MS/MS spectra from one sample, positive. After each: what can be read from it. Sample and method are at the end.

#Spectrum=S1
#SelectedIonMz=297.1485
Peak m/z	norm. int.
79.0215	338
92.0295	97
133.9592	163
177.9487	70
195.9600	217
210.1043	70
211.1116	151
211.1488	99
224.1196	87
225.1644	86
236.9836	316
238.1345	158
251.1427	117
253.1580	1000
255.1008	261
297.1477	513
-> Best ion formula, uncertain: C19H21O3+.
Peak formulas, by exact mass: 297.1477 = C19H21O3+ (precursor) | 255.1008 = C16H15O3+ loss of C3H6 | 253.1580 = C18H21O+ loss of CO2 | 251.1427 = C18H19O+ loss of CH2O2 | 238.1345 = C17H18O+• | 225.1644 = C17H21+ loss of C2O3 | 211.1488 = C16H19+ loss of C3H2O3 | 211.1116 = C15H15O+ loss of C4H6O2

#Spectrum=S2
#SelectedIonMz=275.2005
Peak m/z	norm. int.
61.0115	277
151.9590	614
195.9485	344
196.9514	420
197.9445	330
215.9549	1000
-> The ion is C18H27O2+. A better scan would help confirm this. Much of the strong signal is not assigned to this ion.

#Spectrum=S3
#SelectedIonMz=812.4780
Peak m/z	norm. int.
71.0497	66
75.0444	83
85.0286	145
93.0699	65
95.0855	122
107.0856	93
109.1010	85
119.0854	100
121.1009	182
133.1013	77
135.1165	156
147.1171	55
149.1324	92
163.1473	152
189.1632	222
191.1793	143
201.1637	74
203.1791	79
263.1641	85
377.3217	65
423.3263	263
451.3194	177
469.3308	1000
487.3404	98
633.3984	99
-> [M+NH4]+ of C42H66O14; probably CC1CCC2(C(=O)OC3OC(CO)C(O)C(O)C3O)CCC3(C(=O)O)C(=CCC4C5(C)CCC(OC6OC(C)C(O)C(O)C6O)C(C)(C)C5CCC43C)C2C1C or a near isomer. Class: Prenol lipids.
Peak formulas, by exact mass: 633.3984 = C36H57O9+ | 487.3404 = C30H47O5+ | 469.3308 = C30H45O4+ | 451.3194 = C30H43O3+ | 423.3263 = C29H43O2+ | 263.1641 = C16H23O3+ | 203.1791 = C15H23+ | 201.1637 = C15H21+ | 191.1793 = C14H23+ | 189.1632 = C14H21+ | 163.1473 = C12H19+ | 149.1324 = C11H17+ | 147.1171 = C11H15+ | 135.1165 = C10H15+ | 133.1013 = C10H13+ | 121.1009 = C9H13+ | 119.0854 = C9H11+ | 109.1010 = C8H13+ | 107.0856 = C8H11+ | 95.0855 = C7H11+ | 93.0699 = C7H9+ | 85.0286 = C4H5O2+ | 75.0444 = C3H7O2+ | 71.0497 = C4H7O+

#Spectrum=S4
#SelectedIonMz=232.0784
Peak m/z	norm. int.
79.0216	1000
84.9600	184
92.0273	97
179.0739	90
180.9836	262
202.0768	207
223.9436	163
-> Ranked ion formulas (unconfirmed): C13H14NOS+, score 0.13.

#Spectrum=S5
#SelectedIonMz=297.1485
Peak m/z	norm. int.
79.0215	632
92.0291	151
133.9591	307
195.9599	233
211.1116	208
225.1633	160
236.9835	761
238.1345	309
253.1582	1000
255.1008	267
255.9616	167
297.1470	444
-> Best ion formula, uncertain: C19H21O3+.

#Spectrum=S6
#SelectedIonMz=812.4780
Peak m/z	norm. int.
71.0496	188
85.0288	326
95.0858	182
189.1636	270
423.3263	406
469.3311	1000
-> [M+NH4]+ of C42H66O14; probably CC1CCC2(C(=O)OC3OC(CO)C(O)C(O)C3O)CCC3(C(=O)O)C(=CCC4C5(C)CCC(OC6OC(C)C(O)C(O)C6O)C(C)(C)C5CCC43C)C2C1C or a near isomer. Class: Prenol lipids.
Peak formulas, by exact mass: 469.3311 = C30H45O4+ | 423.3263 = C29H43O2+ | 189.1636 = C14H21+ | 95.0858 = C7H11+ | 85.0288 = C4H5O2+ | 71.0496 = C4H7O+

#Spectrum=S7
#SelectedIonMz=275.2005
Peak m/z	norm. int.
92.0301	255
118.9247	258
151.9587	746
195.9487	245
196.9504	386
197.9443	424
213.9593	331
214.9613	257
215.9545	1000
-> The ion is C18H27O2+. A better scan would help confirm this. Much of the strong signal is not assigned to this ion.

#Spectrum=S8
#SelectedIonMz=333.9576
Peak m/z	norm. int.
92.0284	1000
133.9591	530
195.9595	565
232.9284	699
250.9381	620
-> Reads as inorganic or metal-containing ion.

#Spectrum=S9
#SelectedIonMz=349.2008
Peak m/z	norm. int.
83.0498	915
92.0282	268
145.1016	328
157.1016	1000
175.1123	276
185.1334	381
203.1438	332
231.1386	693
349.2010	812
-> Ion C20H29O5+, likely [M+H]+ of C20H28O5; structure open. Class: Prenol lipids.
Peak formulas, by exact mass: 349.2010 = C20H29O5+ (precursor) | 231.1386 = C15H19O2+ | 203.1438 = C14H19O+ | 185.1334 = C14H17+ | 175.1123 = C12H15O+ | 157.1016 = C12H13+ | 145.1016 = C11H13+ | 83.0498 = C5H7O+

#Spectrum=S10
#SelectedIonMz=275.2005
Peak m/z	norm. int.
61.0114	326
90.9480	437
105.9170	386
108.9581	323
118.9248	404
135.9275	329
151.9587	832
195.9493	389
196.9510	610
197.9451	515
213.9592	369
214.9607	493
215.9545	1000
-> The ion is C18H27O2+. A better scan would help confirm this. Much of the strong signal is not assigned to this ion.

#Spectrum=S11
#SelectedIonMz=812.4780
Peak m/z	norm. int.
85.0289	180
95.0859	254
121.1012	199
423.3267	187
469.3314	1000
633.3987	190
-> [M+NH4]+ of C42H66O14; probably CC1CCC2(C(=O)OC3OC(CO)C(O)C(O)C3O)CCC3(C(=O)O)C(=CCC4C5(C)CCC(OC6OC(C)C(O)C(O)C6O)C(C)(C)C5CCC43C)C2C1C or a near isomer.
Peak formulas, by exact mass: 633.3987 = C36H57O9+ | 469.3314 = C30H45O4+ | 423.3267 = C29H43O2+ | 121.1012 = C9H13+ | 95.0859 = C7H11+ | 85.0289 = C4H5O2+

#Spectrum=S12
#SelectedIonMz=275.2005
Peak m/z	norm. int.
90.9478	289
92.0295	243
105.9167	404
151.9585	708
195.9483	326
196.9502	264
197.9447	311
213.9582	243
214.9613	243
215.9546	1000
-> The ion is C18H27O2+. A better scan would help confirm this. Much of the strong signal is not assigned to this ion.

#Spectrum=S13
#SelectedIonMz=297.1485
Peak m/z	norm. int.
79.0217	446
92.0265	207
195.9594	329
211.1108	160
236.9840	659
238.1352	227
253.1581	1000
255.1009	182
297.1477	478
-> Best ion formula, uncertain: C19H21O3+.
Peak formulas, by exact mass: 297.1477 = C19H21O3+ (precursor) | 255.1009 = C16H15O3+ loss of C3H6 | 253.1581 = C18H21O+ loss of CO2 | 238.1352 = C17H18O+• | 211.1108 = C15H15O+ loss of C4H6O2 | 92.0265 = C6H4O+•

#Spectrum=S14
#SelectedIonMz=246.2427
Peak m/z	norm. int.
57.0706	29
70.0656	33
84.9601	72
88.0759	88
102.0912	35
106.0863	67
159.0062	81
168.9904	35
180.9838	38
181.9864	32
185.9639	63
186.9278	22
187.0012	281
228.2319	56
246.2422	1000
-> The ion is C14H32NO2+.

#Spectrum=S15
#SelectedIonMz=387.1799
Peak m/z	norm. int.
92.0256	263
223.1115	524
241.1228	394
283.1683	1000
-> Best ion formula, uncertain: C22H27O6+.
Peak formulas, by exact mass: 283.1683 = C19H23O2+ | 241.1228 = C16H17O2+ | 223.1115 = C16H15O+ | 92.0256 = C6H4O+•

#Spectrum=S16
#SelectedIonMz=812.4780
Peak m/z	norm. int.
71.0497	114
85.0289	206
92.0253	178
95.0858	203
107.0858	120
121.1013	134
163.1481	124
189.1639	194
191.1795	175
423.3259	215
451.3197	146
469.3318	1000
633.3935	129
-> [M+NH4]+ of C42H66O14; probably CC1CCC2(C(=O)OC3OC(CO)C(O)C(O)C3O)CCC3(C(=O)O)C(=CCC4C5(C)CCC(OC6OC(C)C(O)C(O)C6O)C(C)(C)C5CCC43C)C2C1C or a near isomer.
Peak formulas, by exact mass: 469.3318 = C30H45O4+ | 451.3197 = C30H43O3+ | 423.3259 = C29H43O2+ | 191.1795 = C14H23+ | 189.1639 = C14H21+ | 163.1481 = C12H19+ | 121.1013 = C9H13+ | 107.0858 = C8H11+ | 95.0858 = C7H11+ | 92.0253 = C6H4O+• | 85.0289 = C4H5O2+ | 71.0497 = C4H7O+
